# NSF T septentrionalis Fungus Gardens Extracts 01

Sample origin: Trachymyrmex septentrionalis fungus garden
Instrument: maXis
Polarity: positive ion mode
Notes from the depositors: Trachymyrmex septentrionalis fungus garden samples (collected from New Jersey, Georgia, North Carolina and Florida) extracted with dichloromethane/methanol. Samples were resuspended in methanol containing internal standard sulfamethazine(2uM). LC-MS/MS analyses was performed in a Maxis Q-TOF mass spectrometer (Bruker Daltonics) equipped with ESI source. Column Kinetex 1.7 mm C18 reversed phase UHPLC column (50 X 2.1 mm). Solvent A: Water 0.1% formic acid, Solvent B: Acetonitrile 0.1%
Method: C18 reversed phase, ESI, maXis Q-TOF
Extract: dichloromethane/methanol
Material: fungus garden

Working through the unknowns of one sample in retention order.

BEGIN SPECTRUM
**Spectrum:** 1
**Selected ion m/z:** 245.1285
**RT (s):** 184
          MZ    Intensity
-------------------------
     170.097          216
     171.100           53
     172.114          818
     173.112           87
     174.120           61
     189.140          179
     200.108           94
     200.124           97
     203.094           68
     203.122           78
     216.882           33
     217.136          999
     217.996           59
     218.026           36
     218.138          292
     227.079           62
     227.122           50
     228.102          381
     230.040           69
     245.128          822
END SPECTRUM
Neutral losses: NH3 to 228.102, C2H5NO2 to 170.097. No confident formula. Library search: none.

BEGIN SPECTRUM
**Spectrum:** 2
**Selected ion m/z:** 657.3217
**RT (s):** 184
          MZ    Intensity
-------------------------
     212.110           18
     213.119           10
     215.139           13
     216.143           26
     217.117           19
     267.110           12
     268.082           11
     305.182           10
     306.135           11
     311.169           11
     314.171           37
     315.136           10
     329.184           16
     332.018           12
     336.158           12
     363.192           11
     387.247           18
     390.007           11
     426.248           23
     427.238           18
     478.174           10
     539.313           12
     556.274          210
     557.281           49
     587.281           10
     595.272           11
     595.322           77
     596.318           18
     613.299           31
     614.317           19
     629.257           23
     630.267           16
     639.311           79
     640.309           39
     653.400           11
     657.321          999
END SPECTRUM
Ion formula probably C30H46N6NaO9+.
Peak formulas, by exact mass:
  213.119 C5H17N4O5+
  215.139 C10H19N2O3+
  216.143 C6H19N5NaO2+
  217.117 C8H14N6Na+
  306.135 C17H16N5O+
  329.184 C17H26N2NaO3+
  595.272 C29H40N4NaO8+ loss of CH6N2O
  595.322 C29H44N6NaO6+ loss of CH2O3
  614.317 C29H45N5NaO8+ loss of HNCO
  639.311 C30H44N6NaO8+ loss of H2O
  657.321 precursor

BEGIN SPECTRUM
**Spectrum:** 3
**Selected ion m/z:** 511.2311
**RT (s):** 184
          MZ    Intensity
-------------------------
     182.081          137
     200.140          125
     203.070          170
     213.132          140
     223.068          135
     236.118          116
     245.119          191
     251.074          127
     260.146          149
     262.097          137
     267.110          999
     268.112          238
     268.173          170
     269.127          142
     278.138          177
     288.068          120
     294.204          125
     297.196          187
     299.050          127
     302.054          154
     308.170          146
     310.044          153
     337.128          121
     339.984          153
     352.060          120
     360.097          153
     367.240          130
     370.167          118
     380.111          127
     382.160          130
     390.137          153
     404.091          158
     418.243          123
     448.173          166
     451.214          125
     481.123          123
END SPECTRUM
Ion formula probably C28H32N4NaO4+. This ion alone may not settle the call.
Peak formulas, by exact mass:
  182.081 C9H12NO3+
  200.140 C9H18N3O2+
  203.070 C12H11O3+
  213.132 C7H18N4NaO2+
  223.068 C8H12N2NaO4+
  236.118 C15H14N3+
  245.119 C18H15N+•
  251.074 C8H12N4NaO4+
  262.097 C16H12N3O+
  267.110 C14H16N2NaO2+
  269.127 C14H18N2NaO2+
  278.138 C15H20NO4+
  297.196 C19H25N2O+
  360.097 C20H14N3O4+
  382.160 C18H23N4NaO4+•
  451.214 C28H27N4O2+ loss of H5NaO2

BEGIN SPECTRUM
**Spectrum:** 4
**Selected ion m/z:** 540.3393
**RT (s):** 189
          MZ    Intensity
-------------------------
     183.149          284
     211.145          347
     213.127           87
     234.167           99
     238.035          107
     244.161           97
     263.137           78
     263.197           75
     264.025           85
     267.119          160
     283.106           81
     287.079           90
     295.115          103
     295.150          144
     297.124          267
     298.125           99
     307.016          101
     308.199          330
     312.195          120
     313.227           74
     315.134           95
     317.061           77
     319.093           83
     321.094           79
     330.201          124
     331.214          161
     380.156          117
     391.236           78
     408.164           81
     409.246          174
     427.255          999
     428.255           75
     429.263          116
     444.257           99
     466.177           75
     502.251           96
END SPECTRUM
C26H46N5O7+; most likely C26H45N5O7 as [M+H]+. No structure assigned. This scan alone may not settle the call.
Ranked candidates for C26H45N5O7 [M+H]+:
  CCC(C)C(N)C(=O)N1CCCC1C(=O)N1CCCC1C(=O)NC(C(=O)NC(C(=O)O)C(C)O)C(C)CC (in silico): 8%
  CCC(C)C(N)C(=O)N1CCCC1C(=O)N1CCCC1C(=O)NC(CC(C)C)C(=O)NC(C(=O)O)C(C)O: 5%
  not listed: 87%
Peak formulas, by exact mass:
  183.149 C10H19N2O+
  213.127 C15H17O+
  263.197 C12H27N2O4+
  264.025 C10H6N3O6+
  267.119 C9H19N2O7+
  295.115 C13H17N3O5+•
  295.150 C11H23N2O7+
  297.124 C17H17N2O3+
  308.199 C18H28O4+•
  313.227 C20H29N2O+
  330.201 C15H28N3O5+
  380.156 C18H24N2O7+•
  427.255 C20H35N4O6+
  428.255 C24H34N3O4+
  429.263 C24H35N3O4+•

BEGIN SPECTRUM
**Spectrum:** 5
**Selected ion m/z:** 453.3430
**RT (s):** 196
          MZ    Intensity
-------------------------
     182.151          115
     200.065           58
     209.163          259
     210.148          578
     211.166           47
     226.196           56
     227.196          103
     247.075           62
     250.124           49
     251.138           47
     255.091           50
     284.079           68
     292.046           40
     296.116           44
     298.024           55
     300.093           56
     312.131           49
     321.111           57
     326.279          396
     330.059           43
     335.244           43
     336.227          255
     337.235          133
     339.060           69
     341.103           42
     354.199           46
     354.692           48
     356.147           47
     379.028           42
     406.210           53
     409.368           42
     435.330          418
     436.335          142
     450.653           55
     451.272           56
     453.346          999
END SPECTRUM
Ion formula C24H45N4O4+; adduct and structure open. Likely class: Lactams. This scan alone may not settle the call.
Peak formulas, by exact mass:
  210.148 C12H20NO2+
  251.138 C13H19N2O3+
  326.279 C18H36N3O2+
  335.244 C18H31N4O2+
  336.227 C18H30N3O3+
  337.235 C18H31N3O3+•
  453.346 precursor

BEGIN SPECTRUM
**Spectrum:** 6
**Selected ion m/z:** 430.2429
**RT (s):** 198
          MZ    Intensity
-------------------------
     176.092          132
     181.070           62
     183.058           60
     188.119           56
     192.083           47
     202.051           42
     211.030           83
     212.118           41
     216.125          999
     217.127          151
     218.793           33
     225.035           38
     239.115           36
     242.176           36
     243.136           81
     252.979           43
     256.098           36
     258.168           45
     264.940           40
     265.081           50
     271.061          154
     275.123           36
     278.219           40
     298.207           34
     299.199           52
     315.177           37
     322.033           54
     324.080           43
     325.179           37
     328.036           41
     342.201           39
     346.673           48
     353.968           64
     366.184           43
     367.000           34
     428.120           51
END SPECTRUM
Ion formula probably C21H36NO8+. This scan alone may not settle the call.

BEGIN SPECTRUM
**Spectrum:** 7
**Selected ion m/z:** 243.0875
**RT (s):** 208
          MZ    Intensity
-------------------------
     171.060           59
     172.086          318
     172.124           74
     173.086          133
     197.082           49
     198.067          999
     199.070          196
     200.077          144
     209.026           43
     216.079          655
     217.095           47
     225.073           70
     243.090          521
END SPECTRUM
Neutral losses: CH3NO to 198.067. No confident formula. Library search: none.

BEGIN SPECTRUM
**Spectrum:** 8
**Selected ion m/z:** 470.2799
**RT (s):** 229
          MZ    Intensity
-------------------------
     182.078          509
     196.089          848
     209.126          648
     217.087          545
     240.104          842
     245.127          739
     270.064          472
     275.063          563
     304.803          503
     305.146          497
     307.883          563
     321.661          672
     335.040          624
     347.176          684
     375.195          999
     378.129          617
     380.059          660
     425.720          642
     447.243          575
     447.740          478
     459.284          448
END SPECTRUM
Ion formula probably C30H36N3O2+. This scan alone may not settle the call.

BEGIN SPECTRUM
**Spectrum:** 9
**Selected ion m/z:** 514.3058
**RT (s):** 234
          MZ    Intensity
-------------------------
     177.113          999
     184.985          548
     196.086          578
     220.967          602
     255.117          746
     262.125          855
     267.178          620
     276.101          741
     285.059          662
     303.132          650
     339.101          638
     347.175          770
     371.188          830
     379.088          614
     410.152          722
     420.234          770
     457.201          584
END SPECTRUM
Ion formula probably C32H40N3O3+. This scan alone may not settle the call.

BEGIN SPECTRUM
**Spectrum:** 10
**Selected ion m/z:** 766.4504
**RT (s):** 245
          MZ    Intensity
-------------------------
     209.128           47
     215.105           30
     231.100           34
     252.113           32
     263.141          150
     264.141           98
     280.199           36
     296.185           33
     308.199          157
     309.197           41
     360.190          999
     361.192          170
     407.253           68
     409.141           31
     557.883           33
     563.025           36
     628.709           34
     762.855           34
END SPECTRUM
Ion formula probably C40H60N7O8+. This scan alone may not settle the call.
Peak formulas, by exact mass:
  209.128 C11H17N2O2+
  263.141 C17H17N3+•
  264.141 C7H18N7O4+

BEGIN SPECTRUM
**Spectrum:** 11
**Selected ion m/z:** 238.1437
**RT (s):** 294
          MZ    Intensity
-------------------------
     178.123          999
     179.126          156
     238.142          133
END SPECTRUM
C13H20NO3+; most likely C13H19NO3 as [M+H]+. No structure assigned. This scan alone may not settle the call.
Peak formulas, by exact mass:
  178.123 C11H16NO+ loss of C2H4O2
  238.142 precursor

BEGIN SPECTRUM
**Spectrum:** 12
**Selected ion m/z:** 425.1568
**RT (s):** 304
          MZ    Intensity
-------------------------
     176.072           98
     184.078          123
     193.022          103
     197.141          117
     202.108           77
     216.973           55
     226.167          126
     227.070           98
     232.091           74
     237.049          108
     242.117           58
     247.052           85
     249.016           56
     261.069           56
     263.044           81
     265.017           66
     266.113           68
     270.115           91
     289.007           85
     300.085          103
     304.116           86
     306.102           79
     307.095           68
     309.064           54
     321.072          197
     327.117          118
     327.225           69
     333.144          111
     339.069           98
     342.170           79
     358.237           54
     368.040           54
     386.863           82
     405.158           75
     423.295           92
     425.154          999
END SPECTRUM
Ion formula probably C22H26NaO7+. This scan alone may not settle the call.

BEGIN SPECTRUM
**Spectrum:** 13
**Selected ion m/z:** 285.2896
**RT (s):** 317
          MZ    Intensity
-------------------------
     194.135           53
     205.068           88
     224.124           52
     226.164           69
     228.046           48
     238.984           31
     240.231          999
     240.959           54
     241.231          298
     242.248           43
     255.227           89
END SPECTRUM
Ion formula probably C17H37N2O+.
Ranked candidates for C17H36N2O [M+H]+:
  N-[3-(Dimethylamino)propyl]dodecanamide, CCCCCCCCCCCC(=O)NCCCN(C)C: 44%
  N-[2-(dimethylamino)ethyl]tridecanamide, CCCCCCCCCCCCC(=O)NCCN(C)C: 5%
  not listed: 51%
Peak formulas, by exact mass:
  240.231 C15H30NO+ loss of C2H7N
  242.248 C15H32NO+ loss of C2H5N

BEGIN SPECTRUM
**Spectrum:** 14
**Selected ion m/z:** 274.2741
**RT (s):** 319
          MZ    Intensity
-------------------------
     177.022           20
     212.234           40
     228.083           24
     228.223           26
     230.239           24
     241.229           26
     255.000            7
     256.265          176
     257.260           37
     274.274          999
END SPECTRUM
Ion formula C16H36NO2+; adduct and structure open. This scan alone may not settle the call.

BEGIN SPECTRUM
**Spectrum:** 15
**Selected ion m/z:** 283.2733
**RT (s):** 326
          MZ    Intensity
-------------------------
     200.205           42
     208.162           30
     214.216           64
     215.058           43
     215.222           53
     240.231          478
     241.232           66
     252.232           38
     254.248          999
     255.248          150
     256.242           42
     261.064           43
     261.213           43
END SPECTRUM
C17H35N2O+; most likely C17H34N2O as [M+H]+. No structure assigned. This scan alone may not settle the call.
Peak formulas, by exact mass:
  214.216 C13H28NO+ loss of C4H7N
  240.231 C15H30NO+ loss of C2H5N
  254.248 C16H32NO+ loss of CH3N

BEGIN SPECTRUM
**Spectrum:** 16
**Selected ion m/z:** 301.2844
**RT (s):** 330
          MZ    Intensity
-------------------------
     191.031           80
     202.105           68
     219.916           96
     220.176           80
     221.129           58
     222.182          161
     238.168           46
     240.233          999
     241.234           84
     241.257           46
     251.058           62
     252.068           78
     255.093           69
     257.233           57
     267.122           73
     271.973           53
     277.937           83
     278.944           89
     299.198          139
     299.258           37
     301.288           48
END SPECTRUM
Tentatively lauramidopropyl dimethylamine oxide, CCCCCCCCCCCC(=O)NCCC[N+](C)(C)[O-] or a related isomer (C17H36N2O2, [M+H]+). Likely class: Fatty Acyls. This scan alone may not settle the call.
Ranked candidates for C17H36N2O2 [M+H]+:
  lauramidopropyl dimethylamine oxide, CCCCCCCCCCCC(=O)NCCC[N+](C)(C)[O-]: 70%
  not listed: 30%
Peak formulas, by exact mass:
  240.233 C15H30NO+ loss of C2H7NO
  301.288 precursor
